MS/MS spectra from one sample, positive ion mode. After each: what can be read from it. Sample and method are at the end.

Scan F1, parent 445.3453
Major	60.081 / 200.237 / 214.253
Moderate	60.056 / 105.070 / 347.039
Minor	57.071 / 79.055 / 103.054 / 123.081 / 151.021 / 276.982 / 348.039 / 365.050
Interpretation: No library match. Ranked ion formulas (unconfirmed): C24H49N2O3S+ (score 0.22, explains 64%). Low-mass fragments fit 123.081 C8H11O+, 105.070 C8H9+, 79.055 C6H7+, 60.081 C3H10N+, 57.071 C4H9+. Retention time: 1.4 min.

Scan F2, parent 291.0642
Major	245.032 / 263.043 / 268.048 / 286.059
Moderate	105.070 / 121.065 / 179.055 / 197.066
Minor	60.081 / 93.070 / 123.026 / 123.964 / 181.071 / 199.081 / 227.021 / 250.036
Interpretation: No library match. No formula scored well. Low-mass fragments fit 121.065 C8H9O+, 105.070 C8H9+. Retention time: 1.6 min.

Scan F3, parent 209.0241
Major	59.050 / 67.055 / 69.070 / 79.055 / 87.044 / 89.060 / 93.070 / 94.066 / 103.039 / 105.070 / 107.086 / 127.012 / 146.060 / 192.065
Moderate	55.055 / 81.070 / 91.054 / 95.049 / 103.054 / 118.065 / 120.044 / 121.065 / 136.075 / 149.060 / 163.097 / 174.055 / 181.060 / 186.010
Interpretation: Ion formula C8H10NaO3S+; adduct and structure open. This ion alone may not settle the call. Retention time: 1.3 min.

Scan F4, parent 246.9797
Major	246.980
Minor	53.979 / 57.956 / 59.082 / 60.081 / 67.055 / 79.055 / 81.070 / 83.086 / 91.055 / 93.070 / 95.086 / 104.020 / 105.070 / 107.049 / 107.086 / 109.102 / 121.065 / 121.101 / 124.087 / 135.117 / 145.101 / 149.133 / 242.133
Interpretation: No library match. No formula scored well. Retention time: 1.5 min.

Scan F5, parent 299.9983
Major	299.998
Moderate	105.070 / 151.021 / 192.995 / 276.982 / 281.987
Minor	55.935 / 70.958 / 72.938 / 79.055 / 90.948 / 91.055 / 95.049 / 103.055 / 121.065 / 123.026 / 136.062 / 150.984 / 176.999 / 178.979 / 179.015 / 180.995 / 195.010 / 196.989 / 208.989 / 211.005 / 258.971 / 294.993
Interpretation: Likely iron adduct ion: FeC10H14NO4S+. Estimated probability 0.89. Retention time: 1.4 min.

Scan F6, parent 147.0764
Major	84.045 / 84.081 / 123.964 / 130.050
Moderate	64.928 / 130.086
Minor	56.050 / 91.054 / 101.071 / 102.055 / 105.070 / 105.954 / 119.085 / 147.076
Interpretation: [M+H]+ of C5H10N2O3: Glutamine, NC(=O)CCC(N)C(=O)O. Retention time: 1.6 min.

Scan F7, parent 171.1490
Major	55.055 [C4H7+ (loss of C5H12N2O)] / 72.045 [C3H6NO+ (loss of C6H13N)] / 83.086 [C6H11+ (loss of C3H8N2O)] / 89.071 [C3H9N2O+ (loss of C6H10)] / 171.149 [C9H19N2O+ (precursor)]
Moderate	69.070 [C5H9+ (loss of C4H10N2O)] / 97.101 [C7H13+ (loss of C2H6N2O)] / 107.086 [C8H11+ (loss of CH8N2O)]
Minor	55.018 [C3H3O+ (loss of C6H16N2)] / 57.034 / 67.055 [C5H7+ (loss of C4H12N2O)] / 79.055 [C6H7+ (loss of C3H12N2O)] / 81.070 [C6H9+ (loss of C3H10N2O)] / 83.050 [C5H7O+ (loss of C4H12N2)] / 84.045 / 93.070 [C7H9+ (loss of C2H10N2O)] / 94.061 / 97.065 [C6H9O+ (loss of C3H10N2)] / 108.961 / 109.065 / 111.044 / 125.060 / 125.097 [C8H13O+ (loss of CH6N2)] / 129.070 / 135.117 / 143.085 / 153.127 / 157.013
Interpretation: Likely formula C9H18N2O ([M+H]+, ion C9H19N2O+). Estimated probability 0.86. Retention time: 1.4 min.
Structure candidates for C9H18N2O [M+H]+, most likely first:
3-Cyclohexyl-1,1-dimethylurea, CN(C)C(=O)NC1CCCCC1 (0.47)
other (0.53)

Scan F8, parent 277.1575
Major	79.055 [C6H7+ (loss of C6H18N2O3S)] / 105.070 [C8H9+ (loss of C4H16N2O3S)] / 235.168
Moderate	57.071 [C4H9+] / 81.070 [C6H9+ (loss of C6H16N2O3S)] / 85.029 [C4H5O2+ (loss of C8H20N2OS)] / 91.055 [C7H7+ (loss of C5H18N2O3S)] / 93.070 [C7H9+ (loss of C5H16N2O3S)] / 95.049 [C6H7O+ (loss of C6H18N2O2S)] / 95.086 [C7H11+ (loss of C5H14N2O3S)] / 103.055 [C8H7+ (loss of C4H18N2O3S)] / 123.027 [C7H7S+ (loss of C5H18N2O3)] / 123.080 [C8H11O+ (loss of C4H14N2O2S)] / 151.021 [C8H7OS+ (loss of C4H18N2O2)] / 176.998 / 179.015 / 179.107 [C11H15O2+ (loss of CH10N2OS)] / 192.994 / 195.010 / 197.100 [C11H17OS+ (loss of CH8N2O2)] / 258.972 / 259.114
Minor	52.054 / 67.055 [C5H7+] / 107.086 [C8H11+ (loss of C4H14N2O3S)] / 145.000 / 178.978
Interpretation: Best ion formula, uncertain: C12H25N2O3S+. This spectrum alone may not be enough to confirm it. Estimated probability 0.53. Retention time: 1.6 min.

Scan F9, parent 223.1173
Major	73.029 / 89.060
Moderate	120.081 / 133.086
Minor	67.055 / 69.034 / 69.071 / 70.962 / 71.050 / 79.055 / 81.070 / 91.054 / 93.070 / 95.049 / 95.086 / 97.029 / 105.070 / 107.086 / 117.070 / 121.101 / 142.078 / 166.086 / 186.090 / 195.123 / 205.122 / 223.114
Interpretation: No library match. Ranked ion formulas (unconfirmed): C9H19O6+ (score 0.87, explains 85%). If right, neutral C9H18O6, [M+H]+. If C9H19O6+: fragments: 195.123 C8H19O5+, 95.086 C7H11+, 95.049 C6H7O+, 93.070 C7H9+, 91.054 C7H7+, 89.060 C4H9O2+, 81.070 C6H9+, 79.055 C6H7+, 73.029 C3H5O2+, 67.055 C5H7+. Retention time: 1.5 min.

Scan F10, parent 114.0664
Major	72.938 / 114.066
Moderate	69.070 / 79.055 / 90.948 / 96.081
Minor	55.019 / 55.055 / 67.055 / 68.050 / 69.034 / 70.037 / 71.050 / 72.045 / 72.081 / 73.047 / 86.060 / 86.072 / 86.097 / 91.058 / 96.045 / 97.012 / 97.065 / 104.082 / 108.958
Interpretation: Ion formula C4H8N3O+; adduct and structure open. Retention time: 1.4 min.

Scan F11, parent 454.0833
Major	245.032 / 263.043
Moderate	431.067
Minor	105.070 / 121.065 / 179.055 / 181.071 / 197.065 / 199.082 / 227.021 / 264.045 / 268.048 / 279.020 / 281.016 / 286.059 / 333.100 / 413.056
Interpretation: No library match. No formula scored well. Low-mass fragments fit 121.065 C8H9O+, 105.070 C8H9+. Retention time: 1.5 min.

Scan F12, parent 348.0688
Major	136.062 [C5H6N5+ protonated adenine]
Moderate	156.974 / 174.985 / 261.010 / 279.020 / 343.011
Minor	69.903 / 97.029 [C5H5O2+] / 105.070 / 149.026 / 245.041 / 284.025 / 302.036 / 324.998 / 348.070 [C10H15N5O7P+ (precursor)]
Interpretation: Likely adenosine 5'-monophosphate, Nc1ncnc2c1ncn2C1OC(COP(=O)(O)O)C(O)C1O (C10H14N5O7P, [M+H]+). Estimated probability 0.78. Retention time: 1.3 min.
Structure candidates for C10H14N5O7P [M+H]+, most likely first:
adenosine 5'-monophosphate, Nc1ncnc2c1ncn2C1OC(COP(=O)(O)O)C(O)C1O (0.78)
other (0.22)

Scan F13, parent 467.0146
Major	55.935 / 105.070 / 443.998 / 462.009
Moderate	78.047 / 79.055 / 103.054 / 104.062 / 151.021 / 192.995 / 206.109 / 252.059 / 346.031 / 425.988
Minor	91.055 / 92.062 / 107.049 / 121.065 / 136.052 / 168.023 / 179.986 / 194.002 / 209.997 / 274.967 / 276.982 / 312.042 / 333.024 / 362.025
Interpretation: Likely iron adduct ion: FeC17H17NO11+. Estimated probability 0.57. Retention time: 1.3 min.

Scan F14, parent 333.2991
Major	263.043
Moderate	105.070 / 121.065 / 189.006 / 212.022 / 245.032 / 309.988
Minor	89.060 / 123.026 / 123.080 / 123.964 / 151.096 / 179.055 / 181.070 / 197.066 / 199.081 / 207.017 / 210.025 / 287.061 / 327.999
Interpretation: Ion formula C19H41O4+; adduct and structure open. This scan alone may not settle the call. Some main peaks are unassigned, so the spectrum may be mixed. Retention time: 1.5 min.

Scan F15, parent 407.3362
Major	89.060 / 133.086 / 239.148 [C10H23O6+ (loss of C12H24)]
Moderate	197.951 / 286.019 / 383.986
Minor	69.038 / 76.049 / 105.070 [C8H9+] / 151.096 [C6H15O4+] / 177.112 / 195.936 / 215.962 / 220.968 / 279.022 / 333.652
Interpretation: Tentatively Laureth-5, CCCCCCCCCCCCOCCOCCOCCOCCOCCO or a related isomer (C22H46O6, [M+H]+). Class: Organooxygen compounds. Estimated probability 0.57. Retention time: 1.4 min.
Structure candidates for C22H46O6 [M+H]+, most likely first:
Laureth-5, CCCCCCCCCCCCOCCOCCOCCOCCOCCO (0.18)
other (0.82)

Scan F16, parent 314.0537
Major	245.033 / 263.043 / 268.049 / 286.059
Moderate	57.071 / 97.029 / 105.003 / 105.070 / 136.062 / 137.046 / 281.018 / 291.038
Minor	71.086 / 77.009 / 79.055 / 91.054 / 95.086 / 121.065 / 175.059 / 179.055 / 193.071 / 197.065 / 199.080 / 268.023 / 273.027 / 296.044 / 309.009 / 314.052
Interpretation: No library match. Ranked ion formulas (unconfirmed): C11H13N3O6P+ (score 0.26, explains 71%). Mass differences fit CH2O2 to 268.049. Low-mass fragments fit 137.046 C5H5N4O+, 136.062 C5H6N5+, 121.065 C8H9O+, 105.070 C8H9+, 97.029 C5H5O2+, 95.086 C7H11+, 71.086 C5H11+, 57.071 C4H9+. Often a marker: 136.062 (protonated adenine); isomers are possible. Retention time: 1.5 min.

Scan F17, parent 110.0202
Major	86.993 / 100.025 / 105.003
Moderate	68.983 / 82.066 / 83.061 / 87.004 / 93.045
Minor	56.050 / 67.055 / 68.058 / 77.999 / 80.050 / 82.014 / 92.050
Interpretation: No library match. No formula scored well. Retention time: 1.3 min.

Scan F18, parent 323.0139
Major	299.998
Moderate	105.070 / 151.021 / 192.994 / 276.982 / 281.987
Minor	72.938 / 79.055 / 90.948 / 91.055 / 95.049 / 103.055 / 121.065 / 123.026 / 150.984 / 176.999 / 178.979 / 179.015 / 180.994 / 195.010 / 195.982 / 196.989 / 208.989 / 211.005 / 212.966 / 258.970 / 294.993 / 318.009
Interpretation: Likely iron adduct ion: FeC12H15N2O3S+. Estimated probability 0.56. Retention time: 1.3 min.

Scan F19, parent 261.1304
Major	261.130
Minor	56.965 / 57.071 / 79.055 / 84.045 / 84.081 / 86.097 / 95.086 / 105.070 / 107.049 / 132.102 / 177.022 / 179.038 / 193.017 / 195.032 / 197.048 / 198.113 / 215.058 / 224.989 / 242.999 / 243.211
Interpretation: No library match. No formula scored well. Low-mass fragments fit 107.049 C7H7O+, 105.070 C8H9+, 95.086 C7H11+, 79.055 C6H7+, 57.071 C4H9+. Retention time: 1.5 min.

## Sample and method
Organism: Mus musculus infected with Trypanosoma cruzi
MS platform: q-exactive plus
Treatment: Trypanosoma cruzi infection
Material: left ventricle, outer wall
Health: chronic Chagas disease
Dataset: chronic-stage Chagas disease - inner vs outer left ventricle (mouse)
